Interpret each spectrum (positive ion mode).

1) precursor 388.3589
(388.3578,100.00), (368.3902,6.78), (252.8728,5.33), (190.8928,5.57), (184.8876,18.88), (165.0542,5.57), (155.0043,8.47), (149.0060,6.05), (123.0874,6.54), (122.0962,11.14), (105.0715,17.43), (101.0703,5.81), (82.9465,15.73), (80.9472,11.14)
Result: By mass alone: 122.0962 C8H12N+, 101.0703 C4H9N2O+. Observed at 506 s.

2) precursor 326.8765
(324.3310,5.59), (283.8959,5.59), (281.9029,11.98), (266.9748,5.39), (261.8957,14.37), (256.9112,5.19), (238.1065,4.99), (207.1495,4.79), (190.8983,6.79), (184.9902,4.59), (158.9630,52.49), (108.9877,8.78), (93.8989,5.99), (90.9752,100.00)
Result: Likely inorganic or metal-containing ion. Observed at 542 s.

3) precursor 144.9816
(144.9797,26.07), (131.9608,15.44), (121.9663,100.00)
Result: Likely inorganic or metal-containing ion. Observed at 539 s.

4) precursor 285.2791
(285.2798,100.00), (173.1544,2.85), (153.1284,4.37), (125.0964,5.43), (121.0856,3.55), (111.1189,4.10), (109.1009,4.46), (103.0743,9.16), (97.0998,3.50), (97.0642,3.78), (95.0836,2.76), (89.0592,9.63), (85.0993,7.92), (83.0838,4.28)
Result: Fragment formulas: 125.0964 C8H13O+, 103.0743 C5H11O2+. Composition C18H37O2+; not identified further. Observed at 481 s.

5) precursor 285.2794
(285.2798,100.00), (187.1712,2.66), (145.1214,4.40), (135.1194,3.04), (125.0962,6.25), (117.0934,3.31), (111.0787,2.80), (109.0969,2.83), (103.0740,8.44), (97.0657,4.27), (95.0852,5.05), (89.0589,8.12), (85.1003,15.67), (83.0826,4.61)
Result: Main product ions: 125.0962 C8H13O+, 95.0852 C7H11+, 85.1003 C6H13+. Composition C18H37O2+; not identified further. Observed at 482 s.

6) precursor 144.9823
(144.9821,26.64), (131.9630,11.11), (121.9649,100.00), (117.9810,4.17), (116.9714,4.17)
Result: Likely inorganic or metal-containing ion. Observed at 522 s.

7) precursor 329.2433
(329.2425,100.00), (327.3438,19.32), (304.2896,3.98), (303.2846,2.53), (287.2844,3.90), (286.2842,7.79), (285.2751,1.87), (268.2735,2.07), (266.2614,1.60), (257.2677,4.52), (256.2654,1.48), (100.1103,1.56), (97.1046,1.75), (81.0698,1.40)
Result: By mass alone: 81.0698 C6H9+. Observed at 482 s.

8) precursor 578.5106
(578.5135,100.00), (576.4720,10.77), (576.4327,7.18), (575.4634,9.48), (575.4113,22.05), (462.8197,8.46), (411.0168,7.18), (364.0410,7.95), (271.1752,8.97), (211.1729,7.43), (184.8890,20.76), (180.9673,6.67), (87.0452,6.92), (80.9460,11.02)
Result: Composition C34H69NNaO4+; not identified further. This ion alone may not settle the call. Observed at 549 s.

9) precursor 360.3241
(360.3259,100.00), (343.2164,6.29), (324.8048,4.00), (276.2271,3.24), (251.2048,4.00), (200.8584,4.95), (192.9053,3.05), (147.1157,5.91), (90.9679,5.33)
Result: Composition C22H43NNaO+; not identified further. This ion alone may not settle the call. Observed at 497 s.

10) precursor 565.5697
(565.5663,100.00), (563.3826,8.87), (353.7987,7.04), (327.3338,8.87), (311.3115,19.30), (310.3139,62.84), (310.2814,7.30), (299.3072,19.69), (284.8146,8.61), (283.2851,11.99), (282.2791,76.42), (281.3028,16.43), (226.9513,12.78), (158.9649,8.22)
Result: Composition C36H73N2O2+; not identified further. This scan alone may not settle the call. Observed at 531 s.

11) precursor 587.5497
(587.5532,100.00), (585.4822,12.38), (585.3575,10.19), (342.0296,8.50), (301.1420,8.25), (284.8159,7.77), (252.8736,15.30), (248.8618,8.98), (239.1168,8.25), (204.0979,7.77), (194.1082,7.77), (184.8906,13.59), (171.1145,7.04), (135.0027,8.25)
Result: Tentative composition C36H72N2NaO2+. This ion alone may not settle the call. Observed at 527 s.

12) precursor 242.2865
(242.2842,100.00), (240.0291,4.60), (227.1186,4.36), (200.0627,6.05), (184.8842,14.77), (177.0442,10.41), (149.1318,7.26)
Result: Composition C16H36N+; not identified further. This scan alone may not settle the call. Observed at 518 s.

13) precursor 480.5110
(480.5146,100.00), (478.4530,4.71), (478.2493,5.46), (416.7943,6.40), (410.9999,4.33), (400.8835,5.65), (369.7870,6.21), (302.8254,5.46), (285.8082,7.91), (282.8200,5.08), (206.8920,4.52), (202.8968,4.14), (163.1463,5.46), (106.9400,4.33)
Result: Tentative composition C32H66NO+. This scan alone may not settle the call. Observed at 535 s.

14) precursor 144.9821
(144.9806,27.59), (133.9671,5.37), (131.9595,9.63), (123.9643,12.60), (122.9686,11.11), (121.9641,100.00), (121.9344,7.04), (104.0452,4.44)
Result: Likely inorganic or metal-containing ion. Observed at 511 s.

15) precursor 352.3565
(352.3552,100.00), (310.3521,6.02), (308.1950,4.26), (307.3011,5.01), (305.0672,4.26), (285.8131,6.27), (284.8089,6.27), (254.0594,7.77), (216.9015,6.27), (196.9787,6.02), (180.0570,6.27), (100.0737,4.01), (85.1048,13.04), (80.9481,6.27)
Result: Tentative composition C23H46NO+. This scan alone may not settle the call. Observed at 505 s.

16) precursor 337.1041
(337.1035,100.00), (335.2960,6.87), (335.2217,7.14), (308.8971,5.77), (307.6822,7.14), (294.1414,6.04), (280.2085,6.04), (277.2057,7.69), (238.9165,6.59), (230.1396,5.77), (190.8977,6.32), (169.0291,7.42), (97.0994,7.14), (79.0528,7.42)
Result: Tentative composition C18H18NaO5+. This scan alone may not settle the call. Observed at 513 s.

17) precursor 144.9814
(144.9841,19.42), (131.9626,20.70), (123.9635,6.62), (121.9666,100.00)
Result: Likely inorganic or metal-containing ion. Observed at 527 s.

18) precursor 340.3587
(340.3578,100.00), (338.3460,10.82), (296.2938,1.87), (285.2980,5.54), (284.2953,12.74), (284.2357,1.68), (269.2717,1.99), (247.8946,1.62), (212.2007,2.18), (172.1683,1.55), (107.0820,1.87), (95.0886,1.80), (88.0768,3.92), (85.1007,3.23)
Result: Mass differences fit C4H8 to 284.2953. Assigned ions: 296.2938 C19H38NO+, 284.2953 C18H38NO+, 212.2007 C13H26NO+, 172.1683 C10H22NO+, 88.0768 C4H10NO+, 85.1007 C6H13+. Composition C22H46NO+; not identified further. Observed at 502 s.

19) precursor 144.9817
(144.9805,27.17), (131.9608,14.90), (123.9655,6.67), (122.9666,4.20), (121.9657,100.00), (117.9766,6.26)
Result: Likely inorganic or metal-containing ion. Observed at 532 s.

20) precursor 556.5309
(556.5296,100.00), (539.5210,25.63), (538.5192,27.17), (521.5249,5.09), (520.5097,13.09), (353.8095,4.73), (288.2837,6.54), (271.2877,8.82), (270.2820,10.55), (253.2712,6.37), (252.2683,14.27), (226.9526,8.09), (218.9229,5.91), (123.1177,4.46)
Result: Mass differences fit H2O to 538.5192, 2 H2O to 520.5097. Peaks explained: 538.5192 C34H68NO3+, 520.5097 C34H66NO2+, 252.2683 C17H34N+, 123.1177 C9H15+. Likely formula C34H69NO4 ([M+H]+, ion C34H70NO4+). Observed at 549 s.

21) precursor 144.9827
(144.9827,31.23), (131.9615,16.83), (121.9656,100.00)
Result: Likely inorganic or metal-containing ion. Observed at 538 s.

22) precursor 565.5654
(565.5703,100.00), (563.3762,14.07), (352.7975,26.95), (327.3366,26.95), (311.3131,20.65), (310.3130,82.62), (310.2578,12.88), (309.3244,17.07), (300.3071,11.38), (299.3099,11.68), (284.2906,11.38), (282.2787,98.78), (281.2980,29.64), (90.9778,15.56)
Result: Fragments: 327.3366 C20H43N2O+, 310.3130 C20H40NO+, 309.3244 C20H41N2+, 282.2787 C18H36NO+. Tentative composition C36H73N2O2+. Observed at 529 s.
Structure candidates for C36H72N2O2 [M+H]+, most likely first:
  N-[2-(hexadecanoylamino)ethyl]octadecanamide, CCCCCCCCCCCCCCCCCC(=O)NCCNC(=O)CCCCCCCCCCCCCCC, p=31%
  N-[4-(hexadecanoylamino)butyl]hexadecanamide, CCCCCCCCCCCCCCCC(=O)NCCCCNC(=O)CCCCCCCCCCCCCCC, p=8%
  not listed, p=61%

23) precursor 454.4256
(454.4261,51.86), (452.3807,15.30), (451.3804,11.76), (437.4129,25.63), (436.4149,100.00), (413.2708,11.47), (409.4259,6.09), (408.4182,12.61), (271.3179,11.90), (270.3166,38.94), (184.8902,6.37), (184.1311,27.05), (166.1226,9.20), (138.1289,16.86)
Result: Mass differences fit H2O to 436.4149, CH2O2 to 408.4182. Peaks explained: 436.4149 C28H54NO2+, 270.3166 C18H40N+, 138.1289 C9H16N+. [M+H]+ of C28H55NO3; a weak lead is 10-(octadecylamino)-10-oxodecanoic acid, CCCCCCCCCCCCCCCCCCNC(=O)CCCCCCCCC(=O)O or something close to it. Likely class: Fatty Acyls. Observed at 494 s.
Structure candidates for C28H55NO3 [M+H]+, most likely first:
  10-(octadecylamino)-10-oxodecanoic acid, CCCCCCCCCCCCCCCCCCNC(=O)CCCCCCCCC(=O)O, p=63%
  not listed, p=37%

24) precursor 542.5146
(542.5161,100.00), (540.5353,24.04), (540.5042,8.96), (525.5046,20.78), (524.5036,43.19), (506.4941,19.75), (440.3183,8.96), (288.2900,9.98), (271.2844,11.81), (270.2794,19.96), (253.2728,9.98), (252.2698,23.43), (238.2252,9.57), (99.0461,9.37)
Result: Mass differences fit H2O to 524.5036, 2 H2O to 506.4941. Main product ions: 524.5036 C33H66NO3+, 506.4941 C33H64NO2+, 270.2794 C17H36NO+, 252.2698 C17H34N+. Likely formula C33H67NO4 ([M+H]+, ion C33H68NO4+). Observed at 538 s.

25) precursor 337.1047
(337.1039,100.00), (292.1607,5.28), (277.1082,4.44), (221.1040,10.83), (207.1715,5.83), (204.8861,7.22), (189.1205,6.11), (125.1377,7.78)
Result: Tentative composition C18H18NaO5+. This scan alone may not settle the call. Observed at 544 s.

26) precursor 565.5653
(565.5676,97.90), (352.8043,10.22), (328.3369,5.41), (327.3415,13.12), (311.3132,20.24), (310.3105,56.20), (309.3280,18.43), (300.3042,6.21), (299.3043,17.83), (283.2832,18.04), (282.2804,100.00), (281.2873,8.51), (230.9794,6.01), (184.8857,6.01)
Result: [M+H]+ of C36H72N2O2; a weak lead is N-[2-(hexadecanoylamino)ethyl]octadecanamide, CCCCCCCCCCCCCCCCCC(=O)NCCNC(=O)CCCCCCCCCCCCCCC or something close to it. This scan alone may not settle the call. Observed at 538 s.
Structure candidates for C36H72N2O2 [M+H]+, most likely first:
  N-[2-(hexadecanoylamino)ethyl]octadecanamide, CCCCCCCCCCCCCCCCCC(=O)NCCNC(=O)CCCCCCCCCCCCCCC, p=68%
  not listed, p=32%

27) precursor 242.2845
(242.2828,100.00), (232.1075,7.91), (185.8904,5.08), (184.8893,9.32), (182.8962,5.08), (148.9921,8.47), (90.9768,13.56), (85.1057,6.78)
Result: Tentative composition C16H36N+. Observed at 511 s.

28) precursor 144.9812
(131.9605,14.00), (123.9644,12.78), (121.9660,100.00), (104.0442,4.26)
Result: Likely inorganic or metal-containing ion. Observed at 507 s.

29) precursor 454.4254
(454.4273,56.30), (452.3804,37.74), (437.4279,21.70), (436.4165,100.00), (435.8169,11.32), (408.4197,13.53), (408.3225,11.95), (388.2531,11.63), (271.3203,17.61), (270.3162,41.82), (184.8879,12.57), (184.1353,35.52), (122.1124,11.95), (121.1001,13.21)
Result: Mass differences fit H2O to 436.4165, CH2O2 to 408.4197. Fragments: 436.4165 C28H54NO2+, 270.3162 C18H40N+. Composition C28H56NO3+; not identified further. Observed at 495 s.

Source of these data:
Source: Homo sapiens
Acquired on: impact
Study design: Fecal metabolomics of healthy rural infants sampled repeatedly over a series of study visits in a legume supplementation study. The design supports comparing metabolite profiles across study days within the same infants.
Sample metadata: material: feces; method: C18 reverse phase, ESI positive, Maxis Impact HD; extract: ethanol-water (9:1); clinical group: healthy; time: day 6
Dataset: Malawi Legume Study
